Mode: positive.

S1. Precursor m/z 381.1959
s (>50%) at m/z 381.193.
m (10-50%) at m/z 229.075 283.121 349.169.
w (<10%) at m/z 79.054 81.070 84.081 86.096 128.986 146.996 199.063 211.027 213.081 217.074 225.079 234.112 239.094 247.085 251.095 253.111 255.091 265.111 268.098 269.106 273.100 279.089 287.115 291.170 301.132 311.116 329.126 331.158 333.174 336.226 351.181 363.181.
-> Neutral losses: CH4O to 349.169. By mass alone: 86.096 C5H12N+, 84.081 C5H10N+, 81.070 C6H9+, 79.054 C6H7+. Candidate ion formulas, none certain: C17H35O5P2+ (score 0.11, explains 85%). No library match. RT 621 s.

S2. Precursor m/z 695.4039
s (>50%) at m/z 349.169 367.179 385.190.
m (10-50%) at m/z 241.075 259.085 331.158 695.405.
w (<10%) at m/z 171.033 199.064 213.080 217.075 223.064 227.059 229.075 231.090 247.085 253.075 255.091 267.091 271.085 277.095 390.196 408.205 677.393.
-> Candidate ion formulas, none certain: C39H61NaO7P+ (score 0.11, explains 100%). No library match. RT 628 s.

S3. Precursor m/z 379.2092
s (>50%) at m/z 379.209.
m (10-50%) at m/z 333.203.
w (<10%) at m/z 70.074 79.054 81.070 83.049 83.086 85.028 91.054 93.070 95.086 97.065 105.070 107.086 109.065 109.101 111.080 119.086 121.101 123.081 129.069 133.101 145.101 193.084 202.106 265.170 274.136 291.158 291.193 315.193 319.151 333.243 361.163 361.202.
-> C19H32NaO6+; most likely C19H32O6 as [M+Na]+. No structure assigned. RT 611 s.
Peak assignments: 81.070 C6H9+ | 107.086 C8H11+ | 291.193 C16H28NaO3+ | 315.193 C18H28NaO3+ | 333.203 C18H30NaO4+ | 379.209 precursor

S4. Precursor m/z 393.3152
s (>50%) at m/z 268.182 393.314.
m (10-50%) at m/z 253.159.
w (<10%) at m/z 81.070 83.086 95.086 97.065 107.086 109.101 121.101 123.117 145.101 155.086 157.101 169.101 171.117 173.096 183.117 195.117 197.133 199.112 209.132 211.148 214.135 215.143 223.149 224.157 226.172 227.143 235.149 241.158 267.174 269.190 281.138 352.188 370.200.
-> [M+H]+ of C28H40O; best candidate, uncertain: Ergosta-4,6,8(14),22-tetraen-3-one, CC(C)C(C)C=CC(C)C1CCC2=C3C=CC4=CC(=O)CCC4(C)C3CCC21C. RT 673 s.
Possible structures for C28H40O [M+H]+ (probability): 0.64 Ergosta-4,6,8(14),22-tetraen-3-one, CC(C)C(C)C=CC(C)C1CCC2=C3C=CC4=CC(=O)CCC4(C)C3CCC21C | 0.36 other
Peak assignments: 81.070 C6H9+ | 83.086 C6H11+ | 95.086 C7H11+ | 97.065 C6H9O+ | 107.086 C8H11+ | 109.101 C8H13+ | 121.101 C9H13+ | 123.117 C9H15+ | 157.101 C12H13+ | 171.117 C13H15+ | 173.096 C12H13O+ | 183.117 C14H15+ | 197.133 C15H17+ | 199.112 C14H15O+ | 209.132 C16H17+ | 211.148 C16H19+ | 227.143 C16H19O+ | 241.158 C17H21O+ | 253.159 C18H21O+ | 267.174 C19H23O+ | 268.182 C19H24O+• | 269.190 C19H25O+ | 393.314 precursor

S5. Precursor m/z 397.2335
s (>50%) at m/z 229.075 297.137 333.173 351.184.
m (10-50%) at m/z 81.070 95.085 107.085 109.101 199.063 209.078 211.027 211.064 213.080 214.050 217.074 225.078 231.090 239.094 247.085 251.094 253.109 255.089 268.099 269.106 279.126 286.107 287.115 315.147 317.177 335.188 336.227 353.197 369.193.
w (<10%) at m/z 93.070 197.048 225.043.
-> Reads as calcium adduct ion (CaC16H39NO7+). RT 661 s.

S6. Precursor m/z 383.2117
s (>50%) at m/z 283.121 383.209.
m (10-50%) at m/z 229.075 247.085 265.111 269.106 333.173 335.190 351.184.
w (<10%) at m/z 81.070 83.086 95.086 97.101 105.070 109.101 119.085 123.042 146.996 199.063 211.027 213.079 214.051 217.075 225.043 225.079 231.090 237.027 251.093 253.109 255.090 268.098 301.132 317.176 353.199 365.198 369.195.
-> By mass alone: 119.085 C9H11+, 109.101 C8H13+, 105.070 C8H9+, 97.101 C7H13+, 95.086 C7H11+, 83.086 C6H11+, 81.070 C6H9+. Candidate ion formulas, none certain: C17H37O5P2+ (score 0.14, explains 86%). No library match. RT 639 s.

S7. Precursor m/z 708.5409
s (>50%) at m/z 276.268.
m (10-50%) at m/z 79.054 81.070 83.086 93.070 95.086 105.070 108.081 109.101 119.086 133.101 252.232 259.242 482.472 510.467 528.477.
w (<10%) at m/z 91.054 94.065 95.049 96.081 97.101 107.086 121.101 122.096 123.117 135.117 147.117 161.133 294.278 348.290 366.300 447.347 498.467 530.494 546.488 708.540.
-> Tentatively the lipid HexCer 35:4;O2 (C41H73NO8, [M+H]+). RT 650 s.
Peak assignments: 79.054 C6H7+ | 81.070 C6H9+ | 83.086 C6H11+ | 91.054 C7H7+ | 93.070 C7H9+ | 94.065 C6H8N+ | 95.049 C6H7O+ | 95.086 C7H11+ | 96.081 C6H10N+ | 97.101 C7H13+ | 105.070 C8H9+ | 107.086 C8H11+ | 108.081 C7H10N+ | 109.101 C8H13+ | 119.086 C9H11+ | 121.101 C9H13+ | 122.096 C8H12N+ | 133.101 C10H13+ | 135.117 C10H15+ | 147.117 C11H15+ | 161.133 C12H17+ | 252.232 C16H30NO+ | 259.242 C19H31+ | 276.268 C19H34N+ | 348.290 C22H38NO2+ | 366.300 C22H40NO3+ | 447.347 C28H47O4+ | 482.472 C34H60N+ | 498.467 C34H60NO+ | 510.467 C35H60NO+ | 528.477 C35H62NO2+ | 530.494 C35H64NO2+ | 708.540 precursor

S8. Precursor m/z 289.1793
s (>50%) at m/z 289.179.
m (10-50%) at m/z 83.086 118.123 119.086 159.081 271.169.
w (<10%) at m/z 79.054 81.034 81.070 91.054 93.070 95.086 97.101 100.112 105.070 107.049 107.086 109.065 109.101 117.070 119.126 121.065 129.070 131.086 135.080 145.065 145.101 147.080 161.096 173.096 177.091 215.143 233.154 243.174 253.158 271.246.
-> Best ion formula, uncertain: C18H25O3+. RT 651 s.
Peak assignments: 79.054 C6H7+ | 81.034 C5H5O+ | 81.070 C6H9+ | 83.086 C6H11+ | 91.054 C7H7+ | 93.070 C7H9+ | 95.086 C7H11+ | 97.101 C7H13+ | 105.070 C8H9+ | 107.049 C7H7O+ | 107.086 C8H11+ | 109.065 C7H9O+ | 109.101 C8H13+ | 117.070 C9H9+ | 119.086 C9H11+ | 121.065 C8H9O+ | 129.070 C10H9+ | 131.086 C10H11+ | 135.080 C9H11O+ | 145.065 C10H9O+ | 145.101 C11H13+ | 147.080 C10H11O+ | 159.081 C11H11O+ | 161.096 C11H13O+ | 173.096 C12H13O+ | 177.091 C11H13O2+ | 215.143 C15H19O+ | 233.154 C15H21O2+ | 243.174 C17H23O+ | 253.158 C18H21O+ | 271.169 C18H23O2+ | 289.179 precursor

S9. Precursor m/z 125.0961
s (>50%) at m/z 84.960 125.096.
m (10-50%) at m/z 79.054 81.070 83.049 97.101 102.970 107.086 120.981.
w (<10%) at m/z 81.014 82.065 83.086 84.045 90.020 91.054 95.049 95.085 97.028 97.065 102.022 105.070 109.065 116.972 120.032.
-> Ion formula C8H13O+; adduct and structure open. May be an in-source fragment. RT 623 s.
Peak assignments: 79.054 C6H7+ | 81.070 C6H9+ | 83.049 C5H7O+ | 83.086 C6H11+ | 91.054 C7H7+ | 97.065 C6H9O+ | 97.101 C7H13+ | 107.086 C8H11+ | 109.065 C7H9O+ | 125.096 precursor

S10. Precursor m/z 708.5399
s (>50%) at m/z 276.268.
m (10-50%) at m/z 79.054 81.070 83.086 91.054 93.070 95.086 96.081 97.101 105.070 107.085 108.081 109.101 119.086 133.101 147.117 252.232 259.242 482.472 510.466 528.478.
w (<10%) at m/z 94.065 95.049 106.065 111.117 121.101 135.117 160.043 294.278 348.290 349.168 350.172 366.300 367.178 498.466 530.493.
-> Tentatively the lipid HexCer 35:4;O2 (C41H73NO8, [M+H]+). RT 686 s.
Peak assignments: 79.054 C6H7+ | 81.070 C6H9+ | 83.086 C6H11+ | 91.054 C7H7+ | 93.070 C7H9+ | 94.065 C6H8N+ | 95.049 C6H7O+ | 95.086 C7H11+ | 96.081 C6H10N+ | 97.101 C7H13+ | 105.070 C8H9+ | 106.065 C7H8N+ | 107.085 C8H11+ | 108.081 C7H10N+ | 109.101 C8H13+ | 111.117 C8H15+ | 119.086 C9H11+ | 121.101 C9H13+ | 133.101 C10H13+ | 135.117 C10H15+ | 147.117 C11H15+ | 252.232 C16H30NO+ | 259.242 C19H31+ | 276.268 C19H34N+ | 294.278 C19H36NO+ | 348.290 C22H38NO2+ | 366.300 C22H40NO3+ | 482.472 C34H60N+ | 498.466 C34H60NO+ | 510.466 C35H60NO+ | 528.478 C35H62NO2+ | 530.493 C35H64NO2+

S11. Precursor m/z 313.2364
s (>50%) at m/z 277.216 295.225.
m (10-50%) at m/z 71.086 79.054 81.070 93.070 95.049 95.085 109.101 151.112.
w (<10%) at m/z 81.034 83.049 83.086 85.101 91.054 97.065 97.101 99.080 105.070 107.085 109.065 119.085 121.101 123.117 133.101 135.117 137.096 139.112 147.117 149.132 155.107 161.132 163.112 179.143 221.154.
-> C18H33O4+; most likely C18H32O4 as [M+H]+. No structure assigned. RT 675 s.
Peak assignments: 71.086 C5H11+ | 79.054 C6H7+ | 81.070 C6H9+ | 83.049 C5H7O+ | 83.086 C6H11+ | 91.054 C7H7+ | 93.070 C7H9+ | 95.049 C6H7O+ | 95.085 C7H11+ | 97.065 C6H9O+ | 97.101 C7H13+ | 99.080 C6H11O+ | 105.070 C8H9+ | 107.085 C8H11+ | 109.101 C8H13+ | 119.085 C9H11+ | 121.101 C9H13+ | 123.117 C9H15+ | 135.117 C10H15+ | 137.096 C9H13O+ | 139.112 C9H15O+ | 149.132 C11H17+ | 151.112 C10H15O+ | 179.143 C12H19O+ | 277.216 C18H29O2+

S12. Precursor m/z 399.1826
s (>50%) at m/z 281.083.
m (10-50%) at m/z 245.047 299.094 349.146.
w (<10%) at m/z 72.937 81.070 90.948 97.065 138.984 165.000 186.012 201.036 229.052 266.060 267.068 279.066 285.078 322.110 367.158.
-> Reads as iron adduct ion (FeC16H38NO4Cl+). RT 638 s.

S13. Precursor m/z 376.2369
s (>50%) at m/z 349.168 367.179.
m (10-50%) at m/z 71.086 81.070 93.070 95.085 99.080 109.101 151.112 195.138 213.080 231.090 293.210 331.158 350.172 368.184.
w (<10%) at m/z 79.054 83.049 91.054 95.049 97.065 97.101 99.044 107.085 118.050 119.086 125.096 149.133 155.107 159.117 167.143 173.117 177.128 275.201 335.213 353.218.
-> By mass alone: 155.107 C9H15O2+, 151.112 C10H15O+, 118.050 C4H8NO3+, 109.101 C8H13+, 99.080 C6H11O+, 95.085 C7H11+, 93.070 C7H9+, 83.049 C5H7O+, 81.070 C6H9+, 71.086 C5H11+. No confident formula. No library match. RT 687 s.

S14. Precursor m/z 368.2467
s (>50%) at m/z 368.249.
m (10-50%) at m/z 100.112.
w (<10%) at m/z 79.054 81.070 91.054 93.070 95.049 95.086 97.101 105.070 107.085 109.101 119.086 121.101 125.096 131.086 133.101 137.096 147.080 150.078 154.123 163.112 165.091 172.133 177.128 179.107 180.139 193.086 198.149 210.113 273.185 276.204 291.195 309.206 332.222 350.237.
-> Neutral losses: H2O to 350.237. By mass alone: 163.112 C11H15O+, 154.123 C9H16NO+, 150.078 C6H8N5+, 137.096 C9H13O+, 133.101 C10H13+, 131.086 C10H11+, 125.096 C8H13O+, 121.101 C9H13+, 119.086 C9H11+, 109.101 C8H13+, 107.085 C8H11+, 105.070 C8H9+, 100.112 C6H14N+, 97.101 C7H13+, 95.086 C7H11+, 95.049 C6H7O+, 93.070 C7H9+, 91.054 C7H7+, 81.070 C6H9+, 79.054 C6H7+. Candidate ion formulas, none certain: C17H38NO5S+ (score 0.14, explains 82%). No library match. RT 633 s.

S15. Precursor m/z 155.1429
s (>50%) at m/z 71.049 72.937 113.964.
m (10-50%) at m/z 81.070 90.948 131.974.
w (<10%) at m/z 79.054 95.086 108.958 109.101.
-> C10H19O+; most likely C10H18O as [M+H]+. No structure assigned. Much of the strong signal is not assigned to this ion. RT 646 s.

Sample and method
Organism: Solanum lycopersicum
MS platform: Q Exactive
Preparation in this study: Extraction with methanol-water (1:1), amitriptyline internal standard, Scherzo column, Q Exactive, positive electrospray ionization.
Material: Roots
Extract: methanol-water (1:1)
Method: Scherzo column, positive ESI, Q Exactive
Data set: Tomato Endophyte Positive Mode
Keywords: Tomato, Endophyte
MassIVE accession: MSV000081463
